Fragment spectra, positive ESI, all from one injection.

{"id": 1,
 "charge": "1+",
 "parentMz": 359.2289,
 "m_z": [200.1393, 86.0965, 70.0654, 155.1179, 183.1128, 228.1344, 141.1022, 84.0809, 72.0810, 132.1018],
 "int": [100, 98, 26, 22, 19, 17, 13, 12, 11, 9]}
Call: Tentatively Asn-Leu-Ile, CCC(C)C(NC(=O)C(CC(C)C)NC(=O)C(N)CC(N)=O)C(=O)O or a related isomer (C16H30N4O5, [M+H]+). Likely class: Polypeptides. (p = 0.52). RT = 148 s.
Peak assignments: 228.1344 C10H18N3O3+ (C6H13NO2 lost); 200.1393 C9H18N3O2+ (C7H13NO3 lost); 183.1128 C9H15N2O2+ (C7H16N2O3 lost); 155.1179 C8H15N2O+; 141.1022 C7H13N2O+; 132.1018 C6H14NO2+; 86.0965 C5H12N+; 84.0809 C5H10N+; 72.0810 C4H10N+; 70.0654 C4H8N+

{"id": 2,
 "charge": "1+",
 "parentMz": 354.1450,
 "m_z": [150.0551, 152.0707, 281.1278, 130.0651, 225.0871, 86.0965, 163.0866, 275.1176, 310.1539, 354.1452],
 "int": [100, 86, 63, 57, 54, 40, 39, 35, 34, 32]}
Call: Ion C19H20N3O4+, likely [M+H]+ of C19H19N3O4; structure open. (p = 0.85). RT = 148 s.
Structure candidates for C19H19N3O4 [M+H]+, most likely first: Cc1ncc(CO)c(C2NC(C(=O)O)Cc3c2[nH]c2ccccc32)c1O: 46%; Cc1ncc(CO)c(C=NC(Cc2c[nH]c3ccccc23)C(=O)O)c1O: 9%; O=C(O)C1=CC(=CC=NC(Cc2c[nH]c3ccccc23)C(=O)O)CCN1: 3%; other: 42%
Peak assignments: 354.1452 precursor; 310.1539 C18H20N3O2+ (CO2 lost); 281.1278 C17H17N2O2+ (C2H3NO2 lost); 275.1176 C18H15N2O+ (CH5NO3 lost); 225.0871 C10H13N2O4+ (C9H7N lost); 163.0866 C9H11N2O+ (C10H9NO3 lost); 152.0707 C8H10NO2+; 150.0551 C8H8NO2+; 130.0651 C9H8N+; 86.0965 C5H12N+

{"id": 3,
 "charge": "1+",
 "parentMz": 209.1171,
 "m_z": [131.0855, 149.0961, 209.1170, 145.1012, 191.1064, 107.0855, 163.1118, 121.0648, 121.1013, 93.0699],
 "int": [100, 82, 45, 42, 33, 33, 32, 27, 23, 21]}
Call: Neutral losses: H2O to 191.1064, CH2O2 to 163.1118, C2H4O2 to 149.0961, CH2O2 + H2O to 145.1012. Low-mass fragments fit 163.1118 C11H15O+, 149.0961 C10H13O+, 145.1012 C11H13+, 131.0855 C10H11+, 121.1013 C9H13+, 121.0648 C8H9O+, 107.0855 C8H11+, 93.0699 C7H9+. RT = 149 s

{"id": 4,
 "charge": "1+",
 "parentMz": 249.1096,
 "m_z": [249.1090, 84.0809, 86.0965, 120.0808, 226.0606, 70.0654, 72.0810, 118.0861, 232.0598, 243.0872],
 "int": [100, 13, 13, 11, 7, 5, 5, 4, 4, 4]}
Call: Low-mass fragments fit 120.0808 C8H10N+, 118.0861 C5H12NO2+, 86.0965 C5H12N+, 84.0809 C5H10N+, 72.0810 C4H10N+, 70.0654 C4H8N+. Often a marker: 120.0808 (phenylalanine immonium), 86.0965 (leucine or isoleucine immonium), 84.0809 (lysine or pipecolate immonium); isomers are possible. RT = 149 s

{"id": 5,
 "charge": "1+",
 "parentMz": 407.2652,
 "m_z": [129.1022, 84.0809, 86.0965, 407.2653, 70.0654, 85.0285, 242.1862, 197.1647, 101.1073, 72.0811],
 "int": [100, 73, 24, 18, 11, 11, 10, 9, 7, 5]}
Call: Ion C21H35N4O4+, likely [M+H]+ of C21H34N4O4; structure open. (p = 0.99). RT = 150 s.
Structure candidates for C21H34N4O4 [M+H]+, most likely first: Lys-Leu-Phe, CC(C)CC(NC(=O)C(N)CCCCN)C(=O)NC(Cc1ccccc1)C(=O)O: 17%; Lys-Ile-Phe, CCC(C)C(NC(=O)C(N)CCCCN)C(=O)NC(Cc1ccccc1)C(=O)O: 12%; Leu-Lys-Phe, CC(C)CC(N)C(=O)NC(CCCCN)C(=O)NC(Cc1ccccc1)C(=O)O: 5%; other: 66%
Peak assignments: 407.2653 precursor; 242.1862 C12H24N3O2+ (C9H11NO2 lost); 197.1647 C11H21N2O+; 129.1022 C6H13N2O+; 101.1073 C5H13N2+; 86.0965 C5H12N+; 85.0285 C4H5O2+; 84.0809 C5H10N+; 72.0811 C4H10N+; 70.0654 C4H8N+

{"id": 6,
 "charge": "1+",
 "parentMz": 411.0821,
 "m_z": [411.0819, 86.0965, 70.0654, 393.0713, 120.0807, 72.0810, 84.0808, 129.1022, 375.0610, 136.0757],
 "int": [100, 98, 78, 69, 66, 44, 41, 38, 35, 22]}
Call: Neutral losses: H2O to 393.0713, 2 H2O to 375.0610. Tentative formulas, best first: C20H15N2O8+, score 0.88. Top candidate: [M+H]+ of C20H14N2O8. Assuming C20H15N2O8+: main product ions: 393.0713 C20H13N2O7+, 375.0610 C20H11N2O6+. RT = 151 s

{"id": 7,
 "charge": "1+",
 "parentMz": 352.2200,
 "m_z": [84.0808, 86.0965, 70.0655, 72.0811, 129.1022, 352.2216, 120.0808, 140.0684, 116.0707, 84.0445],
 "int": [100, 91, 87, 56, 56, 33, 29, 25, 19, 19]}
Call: Ion C16H31N3NaO4+, likely [M+Na]+ of C16H31N3O4; structure open. (p = 0.71). RT = 152 s.
Structure candidates for C16H31N3O4 [M+Na]+, most likely first: Val-Val-Ile, CCC(C)C(NC(=O)C(NC(=O)C(N)C(C)C)C(C)C)C(=O)O: 10%; Val-Val-Leu, CC(C)CC(NC(=O)C(NC(=O)C(N)C(C)C)C(C)C)C(=O)O: 3%; other: 87%
Peak assignments: 352.2216 precursor; 140.0684 C5H11NNaO2+; 129.1022 C6H13N2O+; 120.0808 C8H10N+; 116.0707 C5H10NO2+; 86.0965 C5H12N+; 84.0808 C5H10N+; 84.0445 C4H6NO+; 72.0811 C4H10N+; 70.0655 C4H8N+

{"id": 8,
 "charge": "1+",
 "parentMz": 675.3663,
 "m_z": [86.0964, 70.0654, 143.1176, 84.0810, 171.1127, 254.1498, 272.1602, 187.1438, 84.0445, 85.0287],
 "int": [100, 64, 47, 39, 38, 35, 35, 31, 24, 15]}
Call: Low-mass fragments fit 171.1127 C8H15N2O2+, 86.0964 C5H12N+, 85.0287 C4H5O2+, 84.0810 C5H10N+, 84.0445 C4H6NO+, 70.0654 C4H8N+. Often a marker: 86.0964 (leucine or isoleucine immonium), 84.0810 (lysine or pipecolate immonium), 84.0445 (glutamate or glutamine fragment); isomers are possible. RT = 152 s

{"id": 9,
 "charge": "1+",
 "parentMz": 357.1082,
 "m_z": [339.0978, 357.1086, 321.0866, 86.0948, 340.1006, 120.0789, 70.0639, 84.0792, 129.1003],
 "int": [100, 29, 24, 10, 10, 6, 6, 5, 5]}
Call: Neutral losses: H2O to 339.0978, 2 H2O to 321.0866. RT = 152 s

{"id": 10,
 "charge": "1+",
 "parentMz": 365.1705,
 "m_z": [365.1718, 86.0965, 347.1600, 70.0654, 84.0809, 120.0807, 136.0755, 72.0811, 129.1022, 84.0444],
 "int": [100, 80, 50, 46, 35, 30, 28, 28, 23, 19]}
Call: Tentative composition C18H25N2O6+. The call may need more than this one scan. (p = 0.67). RT = 152 s.
Peak assignments: 365.1718 precursor; 347.1600 C18H23N2O5+ (H2O lost); 136.0755 C8H10NO+; 129.1022 C6H13N2O+; 120.0807 C8H10N+; 86.0965 C5H12N+; 84.0809 C5H10N+; 84.0444 C4H6NO+; 72.0811 C4H10N+; 70.0654 C4H8N+

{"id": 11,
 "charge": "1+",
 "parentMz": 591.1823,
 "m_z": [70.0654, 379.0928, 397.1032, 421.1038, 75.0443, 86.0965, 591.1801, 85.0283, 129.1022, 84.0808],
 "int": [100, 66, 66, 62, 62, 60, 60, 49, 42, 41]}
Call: Low-mass fragments fit 129.1022 C6H13N2O+, 86.0965 C5H12N+, 85.0283 C4H5O2+, 84.0808 C5H10N+, 75.0443 C3H7O2+, 70.0654 C4H8N+. Often a marker: 86.0965 (leucine or isoleucine immonium), 84.0808 (lysine or pipecolate immonium), 70.0654 (proline immonium); isomers are possible. Tentative formulas, best first: C28H27N6O9+, score 0.19. RT = 153 s

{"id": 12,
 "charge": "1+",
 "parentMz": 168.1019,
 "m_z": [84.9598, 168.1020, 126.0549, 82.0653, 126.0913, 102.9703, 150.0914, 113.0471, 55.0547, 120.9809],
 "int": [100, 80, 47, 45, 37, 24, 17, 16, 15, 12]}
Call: The ion is C9H14NO2+. (p = 0.99). RT = 153 s.
Peak assignments: 168.1020 precursor; 150.0914 C9H12NO+ (H2O lost); 126.0913 C7H12NO+ (C2H2O lost); 126.0549 C6H8NO2+ (C3H6 lost); 82.0653 C5H8N+ (C4H6O2 lost); 55.0547 C4H7+ (C5H7NO2 lost)

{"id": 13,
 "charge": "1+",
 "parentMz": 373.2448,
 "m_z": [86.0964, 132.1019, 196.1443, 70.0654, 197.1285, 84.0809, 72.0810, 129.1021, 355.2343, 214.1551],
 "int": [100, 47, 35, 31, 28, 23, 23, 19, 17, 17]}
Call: Tentatively Gln-Leu-Ile, CCC(C)C(NC(=O)C(CC(C)C)NC(=O)C(N)CCC(N)=O)C(=O)O or a related isomer (C17H32N4O5, [M+H]+). (p = 0.51). RT = 153 s.
Peak assignments: 355.2343 C17H31N4O4+ (H2O lost); 214.1551 C10H20N3O2+ (C7H13NO3 lost); 197.1285 C10H17N2O2+ (C7H16N2O3 lost); 196.1443 C10H18N3O+ (C7H15NO4 lost); 132.1019 C6H14NO2+; 129.1021 C6H13N2O+; 86.0964 C5H12N+; 84.0809 C5H10N+; 72.0810 C4H10N+; 70.0654 C4H8N+

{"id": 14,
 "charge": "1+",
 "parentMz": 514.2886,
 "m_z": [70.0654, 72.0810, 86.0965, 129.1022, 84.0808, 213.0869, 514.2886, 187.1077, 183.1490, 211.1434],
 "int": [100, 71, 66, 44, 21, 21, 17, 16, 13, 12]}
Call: Tentative composition C23H40N5O8+. (p = 0.69). RT = 154 s.
Peak assignments: 514.2886 precursor; 213.0869 C9H13N2O4+; 211.1434 C11H19N2O2+; 187.1077 C8H15N2O3+; 183.1490 C10H19N2O+; 129.1022 C6H13N2O+; 86.0965 C5H12N+; 84.0808 C5H10N+; 72.0810 C4H10N+; 70.0654 C4H8N+

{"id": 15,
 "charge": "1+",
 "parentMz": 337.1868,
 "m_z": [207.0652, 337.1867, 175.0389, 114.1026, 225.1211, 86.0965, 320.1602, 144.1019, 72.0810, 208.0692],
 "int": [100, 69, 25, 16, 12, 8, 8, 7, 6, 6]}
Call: [M+H]+ of C16H24N4O4; probably Sinapoylagmatine, COc1cc(C=CC(=O)NCCCCN=C(N)N)cc(OC)c1O or a near isomer. Likely class: Cinnamic acids and derivatives. (p = 0.88). RT = 154 s.
Structure candidates for C16H24N4O4 [M+H]+, most likely first: Sinapoylagmatine, COc1cc(C=CC(=O)NCCCCN=C(N)N)cc(OC)c1O: 33%; other: 67%
Peak assignments: 337.1867 precursor; 320.1602 C16H22N3O4+ (NH3 lost); 207.0652 C11H11O4+ (C5H14N4 lost); 175.0389 C10H7O3+ (C6H18N4O lost); 144.1019 C7H14NO2+ (C9H11N3O2 lost); 114.1026 C5H12N3+; 86.0965 C5H12N+; 72.0810 C4H10N+

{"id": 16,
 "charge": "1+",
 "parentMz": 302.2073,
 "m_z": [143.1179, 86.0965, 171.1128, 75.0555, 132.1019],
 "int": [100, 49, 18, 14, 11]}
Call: Tentatively Gly-Leu-Ile, CCC(C)C(NC(=O)C(CC(C)C)NC(=O)CN)C(=O)O or a related isomer (C14H27N3O4, [M+H]+). (p = 0.50). RT = 155 s.
Structure candidates for C14H27N3O4 [M+H]+, most likely first: Gly-Ile-Ile, CCC(C)C(NC(=O)C(NC(=O)CN)C(C)CC)C(=O)O: 17%; Gly-Leu-Ile, CCC(C)C(NC(=O)C(CC(C)C)NC(=O)CN)C(=O)O: 5%; Gly-Ile-Leu, CCC(C)C(NC(=O)CN)C(=O)NC(CC(C)C)C(=O)O: 4%; other: 74%
Peak assignments: 171.1128 C8H15N2O2+ (C6H13NO2 lost); 143.1179 C7H15N2O+ (C7H13NO3 lost); 132.1019 C6H14NO2+ (C8H14N2O2 lost); 86.0965 C5H12N+; 75.0555 C2H7N2O+

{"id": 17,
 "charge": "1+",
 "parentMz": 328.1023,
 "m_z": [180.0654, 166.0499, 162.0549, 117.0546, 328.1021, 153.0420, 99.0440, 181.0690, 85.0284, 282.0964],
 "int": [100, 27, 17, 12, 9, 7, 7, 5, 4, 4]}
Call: Tentative composition C14H18NO8+. The call may need more than this one scan. (p = 0.70). RT = 157 s.
Peak assignments: 328.1021 precursor; 282.0964 C13H16NO6+ (CH2O2 lost); 180.0654 C9H10NO3+ (C5H8O5 lost); 166.0499 C8H8NO3+ (C6H10O5 lost); 162.0549 C9H8NO2+ (C5H10O6 lost); 117.0546 C5H9O3+; 99.0440 C5H7O2+; 85.0284 C4H5O2+

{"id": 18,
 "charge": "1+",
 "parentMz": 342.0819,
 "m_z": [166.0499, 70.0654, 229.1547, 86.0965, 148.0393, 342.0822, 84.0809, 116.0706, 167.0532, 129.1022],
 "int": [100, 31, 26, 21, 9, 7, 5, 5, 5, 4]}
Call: Tentative composition C14H16NO9+. (p = 0.53). RT = 158 s.
Peak assignments: 342.0822 precursor; 166.0499 C8H8NO3+ (C6H8O6 lost); 148.0393 C8H6NO2+ (C6H10O7 lost); 116.0706 C5H10NO2+; 84.0809 C5H10N+; 70.0654 C4H8N+

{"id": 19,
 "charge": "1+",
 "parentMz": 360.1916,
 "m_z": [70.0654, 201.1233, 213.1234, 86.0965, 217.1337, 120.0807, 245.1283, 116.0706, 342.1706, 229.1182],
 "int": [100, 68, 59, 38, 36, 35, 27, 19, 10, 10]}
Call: [M+H]+ of C19H25N3O4; probably Phe-Pro-Pro, NC(Cc1ccccc1)C(=O)N1CCCC1C(=O)N1CCCC1C(=O)O or a near isomer. Likely class: Polypeptides. (p = 0.71). RT = 158 s.
Structure candidates for C19H25N3O4 [M+H]+, most likely first: Phe-Pro-Pro, NC(Cc1ccccc1)C(=O)N1CCCC1C(=O)N1CCCC1C(=O)O: 71%; other: 29%
Peak assignments: 245.1283 C14H17N2O2+ (C5H9NO2 lost); 229.1182 C10H17N2O4+ (C9H9N lost); 217.1337 C13H17N2O+ (C6H9NO3 lost); 213.1234 C10H17N2O3+ (C9H9NO lost); 201.1233 C9H17N2O3+ (C10H9NO lost); 120.0807 C8H10N+; 116.0706 C5H10NO2+; 86.0965 C5H12N+; 70.0654 C4H8N+

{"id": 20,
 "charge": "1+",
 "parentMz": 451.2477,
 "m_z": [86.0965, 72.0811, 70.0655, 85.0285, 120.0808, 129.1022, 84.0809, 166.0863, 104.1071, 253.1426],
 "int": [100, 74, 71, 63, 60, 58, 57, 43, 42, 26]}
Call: Low-mass fragments fit 129.1022 C6H13N2O+, 120.0808 C8H10N+, 104.1071 C5H14NO+, 86.0965 C5H12N+, 85.0285 C4H5O2+, 84.0809 C5H10N+, 72.0811 C4H10N+, 70.0655 C4H8N+. Often a marker: 120.0808 (phenylalanine immonium), 104.1071 (choline), 86.0965 (leucine or isoleucine immonium); isomers are possible. Tentative formulas, best first: C21H35N6O3S+, score 0.11. RT = 159 s

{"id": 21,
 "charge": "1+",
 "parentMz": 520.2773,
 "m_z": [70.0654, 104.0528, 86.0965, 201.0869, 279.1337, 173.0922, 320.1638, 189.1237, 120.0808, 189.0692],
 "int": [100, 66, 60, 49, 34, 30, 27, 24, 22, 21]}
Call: Ion C25H38N5O7+, likely [M+H]+ of C25H37N5O7; structure open. Likely class: Polypeptides. A better scan would help confirm this. (p = 0.86). RT = 159 s.
Structure candidates for C25H37N5O7 [M+H]+, most likely first: CC(N)C(=O)NC(C(=O)NC(Cc1ccccc1)C(=O)N1CCCC1C(=O)NC(CO)C(=O)O)C(C)C (in silico): 11%; other: 89%
Peak assignments: 279.1337 C14H19N2O4+; 201.0869 C8H13N2O4+; 189.1237 C8H17N2O3+; 189.0692 C15H9+; 173.0922 C7H13N2O3+; 120.0808 C8H10N+; 86.0965 C5H12N+; 70.0654 C4H8N+

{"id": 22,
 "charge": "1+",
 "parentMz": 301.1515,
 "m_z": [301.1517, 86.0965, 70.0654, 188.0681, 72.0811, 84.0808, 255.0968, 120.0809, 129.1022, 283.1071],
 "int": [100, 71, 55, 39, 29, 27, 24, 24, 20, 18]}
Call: Ion C15H22N2NaO3+, likely [M+Na]+ of C15H22N2O3; structure open. Likely class: Carboxylic acids and derivatives. (p = 0.80). RT = 159 s.
Structure candidates for C15H22N2O3 [M+Na]+, most likely first: H-Leu-Phe-OH, CC(C)CC(N)C(=O)NC(Cc1ccccc1)C(=O)O: 6%; H-Ile-Phe, CCC(C)C(N)C(=O)NC(Cc1ccccc1)C(=O)O: 5%; Phenylalanylisoleucine, CCC(C)C(NC(=O)C(N)Cc1ccccc1)C(=O)O: 5%; H-Phe-Leu-OH, CC(C)CC(NC(=O)C(N)Cc1ccccc1)C(=O)O: 3%; other: 81%
Peak assignments: 301.1517 precursor; 188.0681 C9H11NNaO2+ (C6H11NO lost); 129.1022 C6H13N2O+ (C9H9NaO2 lost); 120.0809 C8H10N+ (C7H12NNaO3 lost); 86.0965 C5H12N+; 84.0808 C5H10N+; 72.0811 C4H10N+; 70.0654 C4H8N+

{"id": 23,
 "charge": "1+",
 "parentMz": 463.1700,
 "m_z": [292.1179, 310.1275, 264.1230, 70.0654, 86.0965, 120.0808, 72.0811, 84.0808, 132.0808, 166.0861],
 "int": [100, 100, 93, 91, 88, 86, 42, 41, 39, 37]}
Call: Tentative formulas, best first: C22H27N2O9+, score 0.78. Top candidate: [M+H]+ of C22H26N2O9. Assuming C22H27N2O9+: fragments: 310.1275 C15H20NO6+, 292.1179 C15H18NO5+, 264.1230 C14H18NO4+, 166.0861 C9H12NO2+, 132.0808 C9H10N+, 120.0808 C8H10N+, 86.0965 C5H12N+, 84.0808 C5H10N+, 72.0811 C4H10N+, 70.0654 C4H8N+. RT = 159 s

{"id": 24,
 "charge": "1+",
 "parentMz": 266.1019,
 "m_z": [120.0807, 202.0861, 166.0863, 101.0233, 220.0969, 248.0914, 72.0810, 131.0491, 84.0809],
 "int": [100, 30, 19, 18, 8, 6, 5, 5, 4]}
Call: [M+H]+ of C13H15NO5, probably N-succinyl-phenylalanine, O=C(O)CCC(=O)NC(Cc1ccccc1)C(=O)O. Likely class: Carboxylic acids and derivatives. (p = 0.74). RT = 160 s.
Structure candidates for C13H15NO5 [M+H]+, most likely first: N-succinyl-phenylalanine, O=C(O)CCC(=O)NC(Cc1ccccc1)C(=O)O: 74%; other: 26%
Peak assignments: 248.0914 C13H14NO4+ (H2O lost); 220.0969 C12H14NO3+ (CH2O2 lost); 202.0861 C12H12NO2+ (CH2O2 + H2O lost); 166.0863 C9H12NO2+ (C4H4O3 lost); 131.0491 C9H7O+ (C4H9NO4 lost); 120.0807 C8H10N+ phenylalanine immonium; 101.0233 C4H5O3+ (C9H11NO2 lost); 84.0809 C5H10N+ (C8H6O5 lost); 72.0810 C4H10N+ (C9H6O5 lost)

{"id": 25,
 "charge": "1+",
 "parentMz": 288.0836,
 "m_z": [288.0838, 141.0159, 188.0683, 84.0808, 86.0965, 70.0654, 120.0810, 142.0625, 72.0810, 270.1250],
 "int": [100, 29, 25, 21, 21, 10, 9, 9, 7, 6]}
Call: [M+Na]+ of C13H15NO5; best candidate, uncertain: N-succinyl-phenylalanine, O=C(O)CCC(=O)NC(Cc1ccccc1)C(=O)O. Likely class: Carboxylic acids and derivatives. This ion alone may not settle the call. (p = 0.70). RT = 160 s.
Peak assignments: 288.0838 precursor; 188.0683 C9H11NNaO2+ (C4H4O3 lost); 142.0625 C8H9NNa+ (C5H6O5 lost); 141.0159 C4H6NaO4+ (C9H9NO lost); 120.0810 C8H10N+ (C5H5NaO5 lost); 86.0965 C5H12N+; 84.0808 C5H10N+; 72.0810 C4H10N+; 70.0654 C4H8N+

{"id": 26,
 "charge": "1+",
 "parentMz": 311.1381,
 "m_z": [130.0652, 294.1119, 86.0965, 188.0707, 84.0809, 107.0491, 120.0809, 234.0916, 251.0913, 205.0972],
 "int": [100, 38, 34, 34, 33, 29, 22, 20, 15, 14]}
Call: Tentatively O=C(O)C(Cc1c[nH]c2ccccc12)NCc1ccc(O)cc1 or a related isomer (C18H18N2O3, [M+H]+). (p = 0.51). RT = 161 s.
Structure candidates for C18H18N2O3 [M+H]+, most likely first: O=C(O)C(Cc1c[nH]c2ccccc12)NCc1ccc(O)cc1: 30%; other: 70%
Peak assignments: 294.1119 C18H16NO3+ (NH3 lost); 234.0916 C16H12NO+ (C2H7NO2 lost); 205.0972 C11H13N2O2+ (C7H6O lost); 188.0707 C11H10NO2+ (C7H9NO lost); 130.0652 C9H8N+ (C9H11NO3 lost); 120.0809 C8H10N+ (C10H9NO3 lost); 107.0491 C7H7O+; 86.0965 C5H12N+; 84.0809 C5H10N+

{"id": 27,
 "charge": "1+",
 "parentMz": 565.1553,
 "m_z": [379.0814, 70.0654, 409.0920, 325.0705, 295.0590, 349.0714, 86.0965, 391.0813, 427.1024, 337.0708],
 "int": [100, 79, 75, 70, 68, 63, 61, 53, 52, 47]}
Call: Low-mass fragments fit 86.0965 C5H12N+, 70.0654 C4H8N+. Often a marker: 86.0965 (leucine or isoleucine immonium), 70.0654 (proline immonium); isomers are possible. RT = 162 s

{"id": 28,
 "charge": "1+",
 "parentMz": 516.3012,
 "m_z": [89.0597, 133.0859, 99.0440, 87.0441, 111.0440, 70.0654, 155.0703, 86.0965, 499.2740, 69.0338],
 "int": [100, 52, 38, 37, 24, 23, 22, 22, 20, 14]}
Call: Tentative composition C22H46NO12+. (p = 0.69). RT = 163 s.
Peak assignments: 499.2740 C22H43O12+ (NH3 lost); 155.0703 C8H11O3+; 133.0859 C6H13O3+; 111.0440 C6H7O2+; 99.0440 C5H7O2+; 89.0597 C4H9O2+; 87.0441 C4H7O2+; 69.0338 C4H5O+

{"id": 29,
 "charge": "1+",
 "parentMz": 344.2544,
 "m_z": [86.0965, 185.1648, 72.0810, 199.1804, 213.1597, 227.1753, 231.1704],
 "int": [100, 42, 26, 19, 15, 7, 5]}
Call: Tentatively Val-Leu-Ile, CCC(C)C(NC(=O)C(CC(C)C)NC(=O)C(N)C(C)C)C(=O)O or a related isomer (C17H33N3O4, [M+H]+). (p = 0.51). RT = 163 s.
Peak assignments: 231.1704 C11H23N2O3+ (C6H11NO lost); 227.1753 C12H23N2O2+ (C5H11NO2 lost); 213.1597 C11H21N2O2+ (C6H13NO2 lost); 199.1804 C11H23N2O+ (C6H11NO3 lost); 185.1648 C10H21N2O+ (C7H13NO3 lost); 86.0965 C5H12N+; 72.0810 C4H10N+

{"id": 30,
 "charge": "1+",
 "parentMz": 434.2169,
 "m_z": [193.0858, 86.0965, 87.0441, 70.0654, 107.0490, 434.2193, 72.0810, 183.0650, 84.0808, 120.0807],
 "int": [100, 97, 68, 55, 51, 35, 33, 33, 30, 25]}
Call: Tentative composition C23H32NO7+. (p = 0.50). RT = 163 s.
Peak assignments: 434.2193 precursor; 193.0858 C11H13O3+; 183.0650 C9H11O4+; 120.0807 C8H10N+; 107.0490 C7H7O+; 87.0441 C4H7O2+; 86.0965 C5H12N+; 84.0808 C5H10N+; 72.0810 C4H10N+; 70.0654 C4H8N+

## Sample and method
Sample origin: Homo sapiens
Instrument: Q Exactive
Preparation in this study: Stool (about 30 mg) extracted; C18 reversed-phase LC-MS/MS, positive mode, Q Exactive; 5 µL injection.
Sample: material: feces; method: C18 reversed-phase, positive mode, Q Exactive; clinical group: inflammatory bowel disease
Title: SEED - Hyperbaric
Keywords: stool
